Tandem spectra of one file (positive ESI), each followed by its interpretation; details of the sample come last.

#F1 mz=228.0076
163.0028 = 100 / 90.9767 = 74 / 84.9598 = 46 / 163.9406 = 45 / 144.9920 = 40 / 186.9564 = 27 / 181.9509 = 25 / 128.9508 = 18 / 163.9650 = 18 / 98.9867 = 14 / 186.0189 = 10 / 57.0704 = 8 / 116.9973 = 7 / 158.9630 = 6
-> Likely inorganic or metal-containing ion. Confidence 0.65. It comes off at 79 s.

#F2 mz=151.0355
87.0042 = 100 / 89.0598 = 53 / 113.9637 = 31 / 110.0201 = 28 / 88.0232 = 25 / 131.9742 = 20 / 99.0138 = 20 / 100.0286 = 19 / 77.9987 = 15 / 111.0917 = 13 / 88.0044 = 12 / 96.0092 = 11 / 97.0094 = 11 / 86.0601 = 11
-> Not annotated. It comes off at 80 s.

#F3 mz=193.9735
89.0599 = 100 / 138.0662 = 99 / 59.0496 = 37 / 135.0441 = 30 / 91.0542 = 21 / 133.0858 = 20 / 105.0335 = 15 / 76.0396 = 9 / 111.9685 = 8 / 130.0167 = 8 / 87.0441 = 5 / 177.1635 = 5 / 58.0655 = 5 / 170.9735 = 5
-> Unknown. It comes off at 80 s.

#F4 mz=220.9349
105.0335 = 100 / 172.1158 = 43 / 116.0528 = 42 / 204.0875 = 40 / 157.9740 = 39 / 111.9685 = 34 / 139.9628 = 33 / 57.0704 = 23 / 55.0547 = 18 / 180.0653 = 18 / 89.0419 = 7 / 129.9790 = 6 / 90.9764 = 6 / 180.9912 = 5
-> No annotation. It comes off at 90 s.

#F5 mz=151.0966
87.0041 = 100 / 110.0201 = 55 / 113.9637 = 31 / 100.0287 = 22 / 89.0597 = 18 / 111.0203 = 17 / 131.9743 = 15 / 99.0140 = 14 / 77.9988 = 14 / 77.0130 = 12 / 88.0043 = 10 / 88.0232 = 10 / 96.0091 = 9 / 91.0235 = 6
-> Tentative composition C6H15O4+. Some main peaks are unassigned, so the spectrum may be mixed. It comes off at 108 s.

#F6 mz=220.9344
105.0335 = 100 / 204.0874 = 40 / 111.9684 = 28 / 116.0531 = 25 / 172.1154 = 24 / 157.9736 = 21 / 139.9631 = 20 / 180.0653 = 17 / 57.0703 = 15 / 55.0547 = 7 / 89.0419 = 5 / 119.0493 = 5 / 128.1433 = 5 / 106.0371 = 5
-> Unknown. It comes off at 111 s.

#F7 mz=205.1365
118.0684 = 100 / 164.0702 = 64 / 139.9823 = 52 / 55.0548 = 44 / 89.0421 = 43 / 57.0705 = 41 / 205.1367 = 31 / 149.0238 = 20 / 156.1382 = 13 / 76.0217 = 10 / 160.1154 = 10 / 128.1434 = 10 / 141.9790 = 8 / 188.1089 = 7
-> Precursor loses CH3NO to 160.1154. Small ions: 128.1434 C8H18N+, 57.0705 C4H9+, 55.0548 C4H7+. It comes off at 119 s.

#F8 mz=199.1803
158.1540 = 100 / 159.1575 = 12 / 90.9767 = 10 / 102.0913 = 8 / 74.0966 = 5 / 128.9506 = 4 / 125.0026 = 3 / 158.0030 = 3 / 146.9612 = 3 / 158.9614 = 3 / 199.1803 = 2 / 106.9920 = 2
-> Tentative composition C11H23N2O+. A better scan would help confirm this. Confidence 0.87. It comes off at 120 s.
Fragment ions: 199.1803 = precursor | 158.1540 = C9H20NO+ | 102.0913 = C5H12NO+ | 74.0966 = C4H12N+

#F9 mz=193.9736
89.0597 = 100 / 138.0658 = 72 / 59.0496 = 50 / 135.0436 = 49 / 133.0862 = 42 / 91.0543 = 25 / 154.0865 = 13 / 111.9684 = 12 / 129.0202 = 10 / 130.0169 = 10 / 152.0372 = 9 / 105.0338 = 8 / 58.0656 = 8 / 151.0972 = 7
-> Unassigned. It comes off at 127 s.

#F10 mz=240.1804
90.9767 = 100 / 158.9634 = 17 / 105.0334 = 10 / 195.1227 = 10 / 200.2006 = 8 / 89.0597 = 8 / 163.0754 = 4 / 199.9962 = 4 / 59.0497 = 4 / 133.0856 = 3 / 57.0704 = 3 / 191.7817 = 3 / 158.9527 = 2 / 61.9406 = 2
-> Tentative composition C10H26NO5+. The call may need more than this one scan. Some main peaks are unassigned, so the spectrum may be mixed. It comes off at 127 s.

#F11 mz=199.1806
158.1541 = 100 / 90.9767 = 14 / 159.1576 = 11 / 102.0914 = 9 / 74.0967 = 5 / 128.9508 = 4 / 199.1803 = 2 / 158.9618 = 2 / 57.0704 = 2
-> Tentative composition C11H23N2O+. Confidence 0.89. It comes off at 176 s.
Fragment ions: 199.1803 = precursor | 158.1541 = C9H20NO+ | 102.0914 = C5H12NO+ | 74.0967 = C4H12N+

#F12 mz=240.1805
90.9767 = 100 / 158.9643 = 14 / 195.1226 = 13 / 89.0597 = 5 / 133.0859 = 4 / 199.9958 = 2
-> Tentative composition C10H26NO5+. The call may need more than this one scan. Some main peaks are unassigned, so the spectrum may be mixed. It comes off at 179 s.

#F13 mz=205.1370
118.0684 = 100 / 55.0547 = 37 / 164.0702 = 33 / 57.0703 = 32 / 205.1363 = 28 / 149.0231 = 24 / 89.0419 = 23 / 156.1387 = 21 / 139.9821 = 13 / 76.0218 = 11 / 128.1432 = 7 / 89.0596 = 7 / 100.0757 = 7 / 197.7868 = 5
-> Small ions: 156.1387 C9H18NO+, 128.1432 C8H18N+, 100.0757 C5H10NO+, 57.0703 C4H9+, 55.0547 C4H7+. It comes off at 192 s.

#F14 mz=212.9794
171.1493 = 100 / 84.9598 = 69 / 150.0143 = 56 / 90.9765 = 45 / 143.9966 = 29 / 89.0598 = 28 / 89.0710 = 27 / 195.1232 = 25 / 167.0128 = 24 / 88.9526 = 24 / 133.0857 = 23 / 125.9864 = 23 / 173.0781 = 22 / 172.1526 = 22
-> Unknown. It comes off at 193 s.

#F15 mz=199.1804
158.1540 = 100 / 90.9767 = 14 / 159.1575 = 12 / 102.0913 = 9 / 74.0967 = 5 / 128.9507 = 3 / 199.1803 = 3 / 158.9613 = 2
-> Tentative composition C11H23N2O+. Confidence 0.89. It comes off at 197 s.
Fragment ions: 199.1803 = precursor | 158.1540 = C9H20NO+ | 102.0913 = C5H12NO+ | 74.0967 = C4H12N+

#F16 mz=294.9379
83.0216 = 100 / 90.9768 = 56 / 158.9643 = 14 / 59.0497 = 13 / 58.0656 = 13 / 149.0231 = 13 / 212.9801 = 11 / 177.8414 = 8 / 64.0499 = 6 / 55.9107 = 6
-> Small ions: 59.0497 C3H7O+, 58.0656 C3H8N+. It comes off at 210 s.

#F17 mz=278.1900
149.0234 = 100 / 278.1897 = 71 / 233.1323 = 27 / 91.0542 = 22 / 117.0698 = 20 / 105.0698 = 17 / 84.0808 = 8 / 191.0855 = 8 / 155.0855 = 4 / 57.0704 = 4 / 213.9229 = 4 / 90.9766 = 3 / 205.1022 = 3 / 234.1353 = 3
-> Composition C20H24N+; not identified further. It comes off at 219 s.

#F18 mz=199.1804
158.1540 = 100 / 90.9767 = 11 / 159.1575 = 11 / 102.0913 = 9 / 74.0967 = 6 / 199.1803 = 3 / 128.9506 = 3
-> Tentative composition C11H23N2O+. Confidence 0.89. It comes off at 227 s.
Fragment ions: 199.1803 = precursor | 158.1540 = C9H20NO+ | 102.0913 = C5H12NO+ | 74.0967 = C4H12N+

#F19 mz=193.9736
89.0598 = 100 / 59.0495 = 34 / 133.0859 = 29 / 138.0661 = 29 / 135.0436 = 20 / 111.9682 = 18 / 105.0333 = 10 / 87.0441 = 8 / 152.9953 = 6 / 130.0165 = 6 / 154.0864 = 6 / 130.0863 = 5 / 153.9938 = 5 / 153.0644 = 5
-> Unknown. It comes off at 240 s.

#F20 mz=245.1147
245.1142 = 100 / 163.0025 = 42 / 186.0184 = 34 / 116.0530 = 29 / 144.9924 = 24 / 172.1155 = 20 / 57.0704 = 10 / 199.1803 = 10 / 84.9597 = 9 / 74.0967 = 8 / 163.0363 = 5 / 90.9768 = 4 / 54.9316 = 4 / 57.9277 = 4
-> Tentative composition C13H18NaO3+. Another ion of the same compound would help confirm this. Some main peaks are unassigned, so the spectrum may be mixed. It comes off at 242 s.

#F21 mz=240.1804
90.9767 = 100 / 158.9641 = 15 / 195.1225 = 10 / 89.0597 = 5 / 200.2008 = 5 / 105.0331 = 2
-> Tentative composition C10H26NO5+. The call may need more than this one scan. Some main peaks are unassigned, so the spectrum may be mixed. It comes off at 251 s.

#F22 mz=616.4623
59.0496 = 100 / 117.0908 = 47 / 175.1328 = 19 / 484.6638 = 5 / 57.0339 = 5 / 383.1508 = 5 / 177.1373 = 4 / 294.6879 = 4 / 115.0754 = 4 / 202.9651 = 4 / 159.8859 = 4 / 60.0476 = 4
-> Likely PPG (10), CC(O)COC(C)COC(C)COC(C)COC(C)COC(C)COC(C)COC(C)COC(C)COC(C)CO (C30H62O11, [M+NH4]+). Likely class: Organooxygen compounds. Confidence 0.80. It comes off at 269 s.
Fragment ions: 175.1328 = C9H19O3+ | 117.0908 = C6H13O2+ | 115.0754 = C6H11O2+ | 59.0496 = C3H7O+ | 57.0339 = C3H5O+
Structure candidates for C30H62O11 [M+NH4]+, most likely first: PPG (10), CC(O)COC(C)COC(C)COC(C)COC(C)COC(C)COC(C)COC(C)COC(C)COC(C)CO: 0.80 | CC(O)COC(C)COC(C)COC(C)COC(C)COCC(C)OCC(C)OCC(C)OCC(C)OCC(C)O: 0.06 | not listed: 0.14

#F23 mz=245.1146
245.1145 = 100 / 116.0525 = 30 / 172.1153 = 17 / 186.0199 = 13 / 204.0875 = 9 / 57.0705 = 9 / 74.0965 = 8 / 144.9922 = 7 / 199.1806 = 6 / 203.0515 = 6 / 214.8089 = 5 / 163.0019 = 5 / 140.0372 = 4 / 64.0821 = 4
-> Tentative composition C11H21N2S2+. A better scan would help confirm this. Confidence 0.79. It comes off at 283 s.
Fragment ions: 245.1145 = precursor | 204.0875 = C9H18NS2+ | 172.1153 = C9H18NS+ | 116.0525 = C5H10NS+ | 74.0965 = C4H12N+ | 57.0705 = C4H9+
Structure candidates for C11H20N2S2 [M+H]+, most likely first: CCCCN(CCCC)C(=S)SCC#N (in silico): 0.14 | not listed: 0.86

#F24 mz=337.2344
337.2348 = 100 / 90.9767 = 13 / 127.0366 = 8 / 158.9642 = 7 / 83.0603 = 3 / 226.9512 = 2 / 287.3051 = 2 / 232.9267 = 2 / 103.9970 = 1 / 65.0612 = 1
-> Composition C18H34NaO4+; not identified further. Another ion of the same compound would help confirm this. It comes off at 284 s.

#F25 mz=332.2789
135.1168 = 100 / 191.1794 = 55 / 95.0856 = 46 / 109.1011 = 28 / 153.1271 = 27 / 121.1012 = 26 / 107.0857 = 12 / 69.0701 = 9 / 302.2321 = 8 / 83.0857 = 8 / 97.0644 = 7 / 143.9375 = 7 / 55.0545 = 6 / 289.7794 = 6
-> Ion C18H38NO4+, likely [M+NH4]+ of C18H34O4; structure open. Confidence 0.87. It comes off at 284 s.
Fragment ions: 302.2321 = C16H32NO4+ | 153.1271 = C10H17O+ | 135.1168 = C10H15+ | 121.1012 = C9H13+ | 109.1011 = C8H13+ | 107.0857 = C8H11+ | 97.0644 = C6H9O+ | 95.0856 = C7H11+ | 83.0857 = C6H11+ | 69.0701 = C5H9+ | 55.0545 = C4H7+
Structure candidates for C18H34O4 [M+NH4]+, most likely first: CC(C)CC(C)(C#CC(C)(CC(C)C)OCCO)OCCO: 0.29 | not listed: 0.71

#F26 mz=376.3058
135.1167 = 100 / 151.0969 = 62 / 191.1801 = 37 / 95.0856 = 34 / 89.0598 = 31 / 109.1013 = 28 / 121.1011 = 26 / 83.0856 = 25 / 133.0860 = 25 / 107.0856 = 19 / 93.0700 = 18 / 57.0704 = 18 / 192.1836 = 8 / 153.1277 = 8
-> Ion C20H42NO5+, likely [M+NH4]+ of C20H38O5; structure open. Confidence 0.86. It comes off at 287 s.
Fragment ions: 191.1801 = C14H23+ | 153.1277 = C10H17O+ | 151.0969 = C6H15O4+ | 135.1167 = C10H15+ | 121.1011 = C9H13+ | 109.1013 = C8H13+ | 107.0856 = C8H11+ | 95.0856 = C7H11+ | 93.0700 = C7H9+ | 83.0856 = C6H11+ | 57.0704 = C4H9+

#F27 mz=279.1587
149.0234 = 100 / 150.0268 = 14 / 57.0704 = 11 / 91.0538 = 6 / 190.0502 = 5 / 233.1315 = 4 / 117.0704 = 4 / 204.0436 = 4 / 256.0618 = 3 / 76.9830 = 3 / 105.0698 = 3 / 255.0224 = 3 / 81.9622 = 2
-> Tentatively Dibutyl phthalate, CCCCOC(=O)c1ccccc1C(=O)OCCCC or a related isomer (C16H22O4, [M+H]+). Likely class: Benzene and substituted derivatives. Confidence 0.61. It comes off at 306 s.
Fragment ions: 149.0234 = C8H5O3+ | 91.0538 = C7H7+ | 57.0704 = C4H9+
Structure candidates for C16H22O4 [M+H]+, most likely first: Dibutyl phthalate, CCCCOC(=O)c1ccccc1C(=O)OCCCC: 0.61 | Diisobutyl phthalate, CC(C)COC(=O)c1ccccc1C(=O)OCC(C)C: 0.11 | not listed: 0.28

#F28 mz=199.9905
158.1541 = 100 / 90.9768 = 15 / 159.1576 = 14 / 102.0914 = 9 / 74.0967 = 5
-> No annotation. It comes off at 327 s.

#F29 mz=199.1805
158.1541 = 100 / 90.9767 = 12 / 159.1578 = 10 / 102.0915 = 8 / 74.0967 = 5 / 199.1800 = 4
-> Tentative composition C11H23N2O+. Confidence 0.89. It comes off at 329 s.
Fragment ions: 199.1800 = precursor | 158.1541 = C9H20NO+ | 102.0915 = C5H12NO+ | 74.0967 = C4H12N+

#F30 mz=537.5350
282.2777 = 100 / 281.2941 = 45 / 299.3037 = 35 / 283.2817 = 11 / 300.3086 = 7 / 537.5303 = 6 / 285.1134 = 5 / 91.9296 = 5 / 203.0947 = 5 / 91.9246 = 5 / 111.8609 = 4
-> Tentatively N-[2-(hexadecanoylamino)ethyl]hexadecanamide, CCCCCCCCCCCCCCCC(=O)NCCNC(=O)CCCCCCCCCCCCCCC or a related isomer (C34H68N2O2, [M+H]+). Likely class: Fatty Acyls. Confidence 0.68. It comes off at 353 s.
Fragment ions: 537.5303 = precursor | 282.2777 = C18H36NO+ | 281.2941 = C18H37N2+
Structure candidates for C34H68N2O2 [M+H]+, most likely first: N-[2-(hexadecanoylamino)ethyl]hexadecanamide, CCCCCCCCCCCCCCCC(=O)NCCNC(=O)CCCCCCCCCCCCCCC: 0.68 | not listed: 0.32

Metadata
MS platform: Q Exactive
Sample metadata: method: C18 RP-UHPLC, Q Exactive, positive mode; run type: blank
Tags: Urine, Plasma, metabolomics
